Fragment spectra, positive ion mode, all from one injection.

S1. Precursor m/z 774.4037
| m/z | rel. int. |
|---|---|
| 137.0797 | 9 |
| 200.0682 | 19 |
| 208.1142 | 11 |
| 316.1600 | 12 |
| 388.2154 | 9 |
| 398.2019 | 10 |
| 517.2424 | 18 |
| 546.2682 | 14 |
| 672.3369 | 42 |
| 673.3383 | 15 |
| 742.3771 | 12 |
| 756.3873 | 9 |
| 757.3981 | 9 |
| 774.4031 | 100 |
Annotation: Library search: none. No formula scored well. Mass differences fit CH4O to 742.3771. Observed at 194 s.

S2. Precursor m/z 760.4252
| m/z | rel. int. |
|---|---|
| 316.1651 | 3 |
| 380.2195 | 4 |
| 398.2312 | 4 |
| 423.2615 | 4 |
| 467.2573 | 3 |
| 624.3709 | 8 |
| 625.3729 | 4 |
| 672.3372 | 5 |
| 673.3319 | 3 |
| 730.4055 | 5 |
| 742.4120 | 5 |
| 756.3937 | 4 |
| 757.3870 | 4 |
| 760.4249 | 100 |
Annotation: C40H59N5NaO8+; most likely C40H59N5O8 as [M+Na]+. No structure assigned. This ion alone may not settle the call. Confidence 0.89. Observed at 211 s.

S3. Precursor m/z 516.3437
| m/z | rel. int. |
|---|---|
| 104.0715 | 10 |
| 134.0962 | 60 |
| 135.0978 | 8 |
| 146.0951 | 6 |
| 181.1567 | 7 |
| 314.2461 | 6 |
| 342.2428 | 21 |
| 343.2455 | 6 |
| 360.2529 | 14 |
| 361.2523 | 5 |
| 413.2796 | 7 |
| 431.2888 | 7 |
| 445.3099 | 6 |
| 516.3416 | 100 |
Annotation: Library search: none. No formula scored well. Low-mass fragments fit 134.0962 C9H12N+, 104.0715 C4H10NO2+. Observed at 218 s.

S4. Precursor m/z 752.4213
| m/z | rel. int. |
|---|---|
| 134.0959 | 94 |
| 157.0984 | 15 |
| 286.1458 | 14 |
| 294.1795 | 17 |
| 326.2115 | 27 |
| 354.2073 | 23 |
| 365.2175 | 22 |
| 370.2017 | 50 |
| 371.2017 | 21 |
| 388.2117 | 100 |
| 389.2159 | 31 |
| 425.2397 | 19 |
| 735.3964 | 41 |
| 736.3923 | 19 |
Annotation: Fragments: 735.3964 C40H55N4O9+, 326.2115 C21H28NO2+, 134.0959 C9H12N+. C40H58N5O9+; most likely C40H57N5O9 as [M+H]+. No structure assigned. Confidence 0.71. Observed at 205 s.
Ranked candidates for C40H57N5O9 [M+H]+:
  COc1ccc(CC(C(N)=O)N(C)C(=O)C(C)N(C)C(=O)C(C)NC(=O)C(Cc2ccccc2)N(C)C(=O)C(C)CC(CCCCC(C)=O)C(=O)O)cc1 (in silico) 11%
  COc1ccc(CC(C(N)=O)N(C)C(=O)C(C)N(C)C(=O)C(C)NC(=O)C(Cc2ccccc2)N(C)C(=O)C(C)CC(C)CCCCC(=O)C(=O)O)cc1 (in silico) 7%
  not listed 82%

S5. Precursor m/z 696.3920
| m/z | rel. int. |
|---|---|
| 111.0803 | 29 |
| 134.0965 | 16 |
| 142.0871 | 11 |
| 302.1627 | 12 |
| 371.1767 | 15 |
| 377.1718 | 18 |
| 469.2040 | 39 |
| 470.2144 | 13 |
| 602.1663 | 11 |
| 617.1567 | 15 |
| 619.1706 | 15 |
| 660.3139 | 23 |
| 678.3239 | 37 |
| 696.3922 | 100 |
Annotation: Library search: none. No formula scored well. Low-mass fragments fit 142.0871 C7H12NO2+, 134.0965 C9H12N+. Observed at 189 s.

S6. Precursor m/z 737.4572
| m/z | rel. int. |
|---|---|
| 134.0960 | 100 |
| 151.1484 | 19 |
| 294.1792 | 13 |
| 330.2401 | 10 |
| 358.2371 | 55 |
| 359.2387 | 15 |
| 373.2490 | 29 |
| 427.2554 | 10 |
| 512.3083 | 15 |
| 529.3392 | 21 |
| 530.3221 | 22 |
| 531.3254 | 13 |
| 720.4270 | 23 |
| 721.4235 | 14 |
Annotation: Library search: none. Candidate ion formulas, none certain: C39H65N2O11+, score 0.14; C34H65N4O13+, score 0.09. Mass differences fit NH3 to 720.4270. Low-mass fragments fit 151.1484 C11H19+, 134.0960 C9H12N+. Observed at 215 s.

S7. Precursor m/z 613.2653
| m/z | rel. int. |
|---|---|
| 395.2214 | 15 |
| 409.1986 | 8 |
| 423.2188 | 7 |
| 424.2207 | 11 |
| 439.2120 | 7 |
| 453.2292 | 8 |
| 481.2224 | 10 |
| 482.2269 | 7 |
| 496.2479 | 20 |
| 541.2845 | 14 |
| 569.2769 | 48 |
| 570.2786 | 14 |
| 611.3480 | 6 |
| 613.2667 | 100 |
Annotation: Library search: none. No formula scored well. Mass differences fit CO2 to 569.2769, C5H8O4 to 481.2224. Observed at 211 s.

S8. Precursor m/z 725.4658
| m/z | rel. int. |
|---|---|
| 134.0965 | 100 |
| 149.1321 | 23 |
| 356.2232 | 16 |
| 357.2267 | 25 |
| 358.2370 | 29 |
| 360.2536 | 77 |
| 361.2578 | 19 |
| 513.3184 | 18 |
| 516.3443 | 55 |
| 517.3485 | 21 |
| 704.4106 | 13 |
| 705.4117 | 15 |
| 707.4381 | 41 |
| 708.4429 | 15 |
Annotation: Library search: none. Candidate ion formulas, none certain: C37H65N4O10+, score 0.09. Low-mass fragments fit 149.1321 C11H17+, 134.0965 C9H12N+. Observed at 226 s.

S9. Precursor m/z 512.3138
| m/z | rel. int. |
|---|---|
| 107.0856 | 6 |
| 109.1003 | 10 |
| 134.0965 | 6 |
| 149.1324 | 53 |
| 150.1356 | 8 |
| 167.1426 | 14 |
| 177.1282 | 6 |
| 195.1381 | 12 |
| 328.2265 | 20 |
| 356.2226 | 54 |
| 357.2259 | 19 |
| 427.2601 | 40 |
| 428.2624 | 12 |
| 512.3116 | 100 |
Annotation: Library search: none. No formula scored well. Low-mass fragments fit 149.1324 C11H17+, 134.0965 C9H12N+, 107.0856 C8H11+. Observed at 221 s.

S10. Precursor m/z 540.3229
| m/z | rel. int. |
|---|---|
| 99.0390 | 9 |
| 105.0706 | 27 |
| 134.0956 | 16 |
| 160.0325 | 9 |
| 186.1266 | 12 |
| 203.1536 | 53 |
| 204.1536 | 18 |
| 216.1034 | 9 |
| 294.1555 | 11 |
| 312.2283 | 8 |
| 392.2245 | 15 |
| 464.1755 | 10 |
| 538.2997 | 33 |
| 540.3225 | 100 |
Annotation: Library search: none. No formula scored well. Low-mass fragments fit 105.0706 C8H9+. Observed at 193 s.

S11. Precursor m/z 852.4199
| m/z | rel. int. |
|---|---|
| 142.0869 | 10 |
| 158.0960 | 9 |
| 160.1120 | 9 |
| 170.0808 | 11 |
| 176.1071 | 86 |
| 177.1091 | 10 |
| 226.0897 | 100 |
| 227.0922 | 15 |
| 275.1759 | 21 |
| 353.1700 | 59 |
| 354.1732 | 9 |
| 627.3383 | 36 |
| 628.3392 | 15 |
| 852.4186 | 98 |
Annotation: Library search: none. No formula scored well. Low-mass fragments fit 160.1120 C11H14N+, 158.0960 C11H12N+, 142.0869 C7H12NO2+. Observed at 193 s.

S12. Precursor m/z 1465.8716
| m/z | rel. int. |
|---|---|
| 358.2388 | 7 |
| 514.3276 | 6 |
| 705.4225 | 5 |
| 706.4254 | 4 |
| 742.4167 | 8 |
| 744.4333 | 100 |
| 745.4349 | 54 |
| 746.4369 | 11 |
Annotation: Composition C80H118N10NaO14+; not identified further. This ion alone may not settle the call. Some main peaks are unassigned, so the spectrum may be mixed. Observed at 228 s.

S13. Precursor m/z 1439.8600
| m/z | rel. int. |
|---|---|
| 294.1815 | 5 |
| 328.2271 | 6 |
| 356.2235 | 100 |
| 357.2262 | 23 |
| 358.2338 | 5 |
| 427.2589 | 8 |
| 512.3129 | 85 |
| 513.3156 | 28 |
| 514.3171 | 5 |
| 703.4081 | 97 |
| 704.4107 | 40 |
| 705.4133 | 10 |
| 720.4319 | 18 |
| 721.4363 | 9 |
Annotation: Fragments: 328.2271 C21H30NO2+, 294.1815 C15H24N3O3+. Best ion formula, uncertain: C80H115N10O14+. Observed at 221 s.

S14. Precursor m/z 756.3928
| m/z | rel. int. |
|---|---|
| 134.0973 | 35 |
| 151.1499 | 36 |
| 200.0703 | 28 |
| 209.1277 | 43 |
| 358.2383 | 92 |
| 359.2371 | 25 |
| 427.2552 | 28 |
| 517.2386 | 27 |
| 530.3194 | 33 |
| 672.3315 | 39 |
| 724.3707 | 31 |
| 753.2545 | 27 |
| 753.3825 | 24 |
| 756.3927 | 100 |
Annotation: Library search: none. No formula scored well. Low-mass fragments fit 134.0973 C9H12N+. Observed at 215 s.

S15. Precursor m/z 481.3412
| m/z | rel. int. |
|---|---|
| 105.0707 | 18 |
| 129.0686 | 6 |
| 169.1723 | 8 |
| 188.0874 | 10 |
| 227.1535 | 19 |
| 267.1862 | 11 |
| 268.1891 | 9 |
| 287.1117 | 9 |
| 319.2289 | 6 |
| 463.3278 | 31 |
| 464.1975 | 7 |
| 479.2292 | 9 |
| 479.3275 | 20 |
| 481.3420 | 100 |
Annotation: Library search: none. Candidate ion formulas, none certain: C28H46N2NaO3+, score 0.20. Mass differences fit H2O to 463.3278. Low-mass fragments fit 105.0707 C8H9+. Observed at 192 s.

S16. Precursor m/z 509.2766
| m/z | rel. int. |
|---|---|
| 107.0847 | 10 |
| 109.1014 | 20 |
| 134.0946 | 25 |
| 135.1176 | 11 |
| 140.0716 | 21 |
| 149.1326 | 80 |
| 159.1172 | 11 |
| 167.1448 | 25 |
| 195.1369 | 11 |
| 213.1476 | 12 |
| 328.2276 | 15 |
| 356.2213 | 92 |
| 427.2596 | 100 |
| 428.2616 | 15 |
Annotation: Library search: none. No formula scored well. Low-mass fragments fit 149.1326 C11H17+, 140.0716 C7H10NO2+, 109.1014 C8H13+. Observed at 223 s.

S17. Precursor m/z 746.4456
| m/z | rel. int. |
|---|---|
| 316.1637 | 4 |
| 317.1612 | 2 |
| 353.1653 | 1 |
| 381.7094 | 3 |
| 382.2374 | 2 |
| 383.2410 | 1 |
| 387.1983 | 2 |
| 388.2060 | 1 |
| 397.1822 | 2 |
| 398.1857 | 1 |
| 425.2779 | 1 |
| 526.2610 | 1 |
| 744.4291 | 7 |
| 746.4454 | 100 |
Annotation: C40H61N5NaO7+; most likely C40H61N5O7 as [M+Na]+. No structure assigned. This ion alone may not settle the call. Confidence 0.76. Observed at 217 s.

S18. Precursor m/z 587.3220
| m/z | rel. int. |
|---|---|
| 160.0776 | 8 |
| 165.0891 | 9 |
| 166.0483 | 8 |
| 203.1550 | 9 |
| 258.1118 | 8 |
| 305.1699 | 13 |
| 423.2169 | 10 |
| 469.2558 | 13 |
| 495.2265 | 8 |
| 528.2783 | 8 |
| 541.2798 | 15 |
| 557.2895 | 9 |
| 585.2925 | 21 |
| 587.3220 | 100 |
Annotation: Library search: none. No formula scored well. Mass differences fit C2H6O to 541.2798. Observed at 207 s.

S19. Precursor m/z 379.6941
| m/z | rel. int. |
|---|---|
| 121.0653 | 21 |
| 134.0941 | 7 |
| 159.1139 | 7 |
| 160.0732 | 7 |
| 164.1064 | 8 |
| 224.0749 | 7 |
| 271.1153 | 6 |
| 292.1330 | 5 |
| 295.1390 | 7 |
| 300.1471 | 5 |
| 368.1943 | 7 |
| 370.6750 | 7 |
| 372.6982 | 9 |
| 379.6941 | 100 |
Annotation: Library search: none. No formula scored well. Low-mass fragments fit 121.0653 C8H9O+. Observed at 222 s.

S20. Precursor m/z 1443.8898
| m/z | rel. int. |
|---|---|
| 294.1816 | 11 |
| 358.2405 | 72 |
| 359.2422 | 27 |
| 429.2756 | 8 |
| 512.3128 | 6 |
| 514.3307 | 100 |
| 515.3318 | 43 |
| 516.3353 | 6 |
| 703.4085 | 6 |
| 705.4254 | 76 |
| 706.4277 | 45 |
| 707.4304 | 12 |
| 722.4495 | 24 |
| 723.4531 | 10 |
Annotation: Likely Carmabin B, COc1ccc(CC(C(N)=O)N(C)C(=O)C(C)N(C)C(=O)C(C)NC(=O)C(Cc2ccccc2)N(C)C(=O)C(C)CC(C)CCCCC(C)=O)cc1 or a close isomer (C40H59N5O7, [2M+H]+). Class: Carboxylic acids and derivatives. This ion alone may not settle the call. Confidence 0.80. Observed at 228 s.

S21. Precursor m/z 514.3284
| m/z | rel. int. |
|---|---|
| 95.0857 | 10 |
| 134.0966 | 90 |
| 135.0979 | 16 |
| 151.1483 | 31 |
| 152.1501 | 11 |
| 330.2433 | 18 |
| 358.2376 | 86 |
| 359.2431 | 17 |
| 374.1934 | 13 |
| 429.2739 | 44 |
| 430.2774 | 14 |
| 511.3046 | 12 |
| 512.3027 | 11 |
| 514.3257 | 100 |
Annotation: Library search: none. No formula scored well. Low-mass fragments fit 151.1483 C11H19+, 134.0966 C9H12N+, 95.0857 C7H11+. Observed at 201 s.

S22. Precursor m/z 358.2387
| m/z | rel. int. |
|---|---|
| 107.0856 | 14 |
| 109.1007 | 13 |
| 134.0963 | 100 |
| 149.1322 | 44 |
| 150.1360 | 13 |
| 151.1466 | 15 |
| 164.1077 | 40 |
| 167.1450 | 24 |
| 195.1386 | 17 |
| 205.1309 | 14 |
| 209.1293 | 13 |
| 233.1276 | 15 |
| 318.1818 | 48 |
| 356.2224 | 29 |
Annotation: Peaks explained: 195.1386 C12H19O2+, 164.1077 C10H14NO+, 149.1322 C11H17+, 134.0963 C9H12N+, 109.1007 C8H13+, 107.0856 C8H11+. Best ion formula, uncertain: C22H32NO3+. Confidence 0.81. Observed at 225 s.
Ranked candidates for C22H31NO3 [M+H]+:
  CC(=O)OCC12COC(c3ccc(N(C)C)cc3)C(C(C)=CC1C)C2C 29%
  Epostane, CC1(O)CCC2C3CCC45OC4(C)C(O)=C(C#N)CC5(C)C3CCC21C 5%
  not listed 66%

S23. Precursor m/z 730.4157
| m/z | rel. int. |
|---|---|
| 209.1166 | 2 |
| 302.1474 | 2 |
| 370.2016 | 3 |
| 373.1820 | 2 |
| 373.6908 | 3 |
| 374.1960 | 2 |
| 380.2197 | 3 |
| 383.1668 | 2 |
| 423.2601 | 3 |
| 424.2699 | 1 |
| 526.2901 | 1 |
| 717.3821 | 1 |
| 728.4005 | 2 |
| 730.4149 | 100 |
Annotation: C39H57N5NaO7+; most likely C39H57N5O7 as [M+Na]+. No structure assigned. This ion alone may not settle the call. Confidence 0.85. Observed at 201 s.

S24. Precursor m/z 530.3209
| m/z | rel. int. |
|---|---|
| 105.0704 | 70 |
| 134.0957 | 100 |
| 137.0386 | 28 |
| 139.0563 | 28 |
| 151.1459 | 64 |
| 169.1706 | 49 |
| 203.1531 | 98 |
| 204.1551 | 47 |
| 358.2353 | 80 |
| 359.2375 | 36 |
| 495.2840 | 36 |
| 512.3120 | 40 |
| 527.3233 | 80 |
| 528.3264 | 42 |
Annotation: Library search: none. No formula scored well. Mass differences fit H2O to 512.3120, H2O + NH3 to 495.2840. Low-mass fragments fit 169.1706 C10H21N2+, 134.0957 C9H12N+, 105.0704 C8H9+. Observed at 212 s.

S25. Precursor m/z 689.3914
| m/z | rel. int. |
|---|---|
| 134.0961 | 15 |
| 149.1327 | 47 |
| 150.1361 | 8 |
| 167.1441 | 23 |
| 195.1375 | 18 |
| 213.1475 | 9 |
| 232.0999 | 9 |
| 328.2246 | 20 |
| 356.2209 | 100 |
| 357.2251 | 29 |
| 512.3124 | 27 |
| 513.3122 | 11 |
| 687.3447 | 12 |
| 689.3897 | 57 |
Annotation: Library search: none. No formula scored well. Low-mass fragments fit 167.1441 C11H19O+, 149.1327 C11H17+, 134.0961 C9H12N+. Observed at 197 s.

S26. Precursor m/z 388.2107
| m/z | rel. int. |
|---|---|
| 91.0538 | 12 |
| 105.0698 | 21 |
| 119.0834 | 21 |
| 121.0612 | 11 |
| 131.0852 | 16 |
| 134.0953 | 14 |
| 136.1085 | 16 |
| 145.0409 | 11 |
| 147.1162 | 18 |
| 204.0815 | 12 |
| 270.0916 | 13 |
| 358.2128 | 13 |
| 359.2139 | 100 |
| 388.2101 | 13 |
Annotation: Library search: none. No formula scored well. Low-mass fragments fit 147.1162 C11H15+, 131.0852 C10H11+, 105.0698 C8H9+. Observed at 200 s.

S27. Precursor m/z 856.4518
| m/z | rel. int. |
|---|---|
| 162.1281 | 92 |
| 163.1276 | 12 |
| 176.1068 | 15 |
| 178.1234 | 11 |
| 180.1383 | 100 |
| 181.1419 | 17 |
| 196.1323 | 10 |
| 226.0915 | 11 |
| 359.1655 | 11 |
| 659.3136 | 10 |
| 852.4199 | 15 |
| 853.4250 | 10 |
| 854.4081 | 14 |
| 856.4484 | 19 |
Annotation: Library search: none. No formula scored well. Low-mass fragments fit 162.1281 C11H16N+. Observed at 210 s.

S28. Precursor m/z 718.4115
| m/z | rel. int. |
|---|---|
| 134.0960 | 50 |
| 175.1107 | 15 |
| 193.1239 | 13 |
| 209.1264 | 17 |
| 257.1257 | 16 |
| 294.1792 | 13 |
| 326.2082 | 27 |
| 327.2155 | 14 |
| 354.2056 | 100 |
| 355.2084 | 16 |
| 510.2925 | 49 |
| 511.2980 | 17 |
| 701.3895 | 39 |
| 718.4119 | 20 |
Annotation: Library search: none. No formula scored well. Low-mass fragments fit 134.0960 C9H12N+. Observed at 188 s.

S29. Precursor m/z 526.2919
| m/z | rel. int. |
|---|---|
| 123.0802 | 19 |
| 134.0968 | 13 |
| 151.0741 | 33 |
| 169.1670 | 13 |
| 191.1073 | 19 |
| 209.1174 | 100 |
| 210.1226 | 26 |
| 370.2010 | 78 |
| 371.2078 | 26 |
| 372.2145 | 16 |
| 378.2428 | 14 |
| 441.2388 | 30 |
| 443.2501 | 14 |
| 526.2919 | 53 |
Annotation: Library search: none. No formula scored well. Low-mass fragments fit 134.0968 C9H12N+. Observed at 196 s.

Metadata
Organism or sample type: Cyanobacteria
Mass spectrometer: maXis
Study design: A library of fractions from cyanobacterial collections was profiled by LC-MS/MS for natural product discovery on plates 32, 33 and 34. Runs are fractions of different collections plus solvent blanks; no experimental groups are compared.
Study: Cyanobacteria Plate 32 33 34
